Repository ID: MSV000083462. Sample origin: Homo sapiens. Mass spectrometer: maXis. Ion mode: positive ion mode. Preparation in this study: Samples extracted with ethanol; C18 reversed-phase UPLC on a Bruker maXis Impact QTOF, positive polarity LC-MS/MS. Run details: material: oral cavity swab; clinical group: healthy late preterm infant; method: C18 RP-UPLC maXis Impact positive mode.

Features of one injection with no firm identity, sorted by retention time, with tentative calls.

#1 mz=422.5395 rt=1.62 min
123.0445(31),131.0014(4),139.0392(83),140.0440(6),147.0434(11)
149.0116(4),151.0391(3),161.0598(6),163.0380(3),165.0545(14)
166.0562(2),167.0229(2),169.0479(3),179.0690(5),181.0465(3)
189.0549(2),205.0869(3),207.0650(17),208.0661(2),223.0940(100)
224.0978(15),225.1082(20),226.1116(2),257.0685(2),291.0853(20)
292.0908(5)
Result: Fragments with one fitting formula: 139.0392 C7H7O3+, 123.0445 C7H7O2+.

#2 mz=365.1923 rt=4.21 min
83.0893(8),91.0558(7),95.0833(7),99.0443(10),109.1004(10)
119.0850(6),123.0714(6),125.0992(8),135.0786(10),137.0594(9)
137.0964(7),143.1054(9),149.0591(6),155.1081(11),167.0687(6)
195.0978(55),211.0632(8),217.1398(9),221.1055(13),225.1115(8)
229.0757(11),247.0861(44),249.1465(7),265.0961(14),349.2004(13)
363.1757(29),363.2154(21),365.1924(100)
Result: Fragments with one fitting formula: 137.0964 C9H13O+, 119.0850 C9H11+, 109.1004 C8H13+, 99.0443 C5H7O2+.

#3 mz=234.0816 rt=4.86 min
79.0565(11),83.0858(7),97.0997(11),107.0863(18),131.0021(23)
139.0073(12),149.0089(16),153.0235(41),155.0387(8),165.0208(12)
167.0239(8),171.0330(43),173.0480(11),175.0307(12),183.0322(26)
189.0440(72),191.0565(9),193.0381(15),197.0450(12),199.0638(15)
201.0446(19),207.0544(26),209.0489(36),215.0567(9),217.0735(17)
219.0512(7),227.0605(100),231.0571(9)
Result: Likely metal adduct ion.

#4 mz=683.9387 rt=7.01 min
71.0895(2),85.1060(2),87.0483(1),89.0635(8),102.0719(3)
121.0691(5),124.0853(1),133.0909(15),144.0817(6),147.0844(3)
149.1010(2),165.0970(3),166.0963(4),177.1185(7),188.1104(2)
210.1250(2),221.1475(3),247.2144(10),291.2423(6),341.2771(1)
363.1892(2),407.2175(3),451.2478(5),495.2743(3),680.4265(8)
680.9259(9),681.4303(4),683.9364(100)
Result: Fragments with one fitting formula: 144.0817 C10H10N+.

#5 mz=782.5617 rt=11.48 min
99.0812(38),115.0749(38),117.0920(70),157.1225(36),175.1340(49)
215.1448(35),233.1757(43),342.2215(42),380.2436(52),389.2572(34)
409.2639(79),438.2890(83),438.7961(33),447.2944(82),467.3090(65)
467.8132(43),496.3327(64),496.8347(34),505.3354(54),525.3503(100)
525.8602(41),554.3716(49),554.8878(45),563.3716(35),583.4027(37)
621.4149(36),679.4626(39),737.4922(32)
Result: Fragments with one fitting formula: 117.0920 C6H13O2+, 99.0812 C6H11O+.
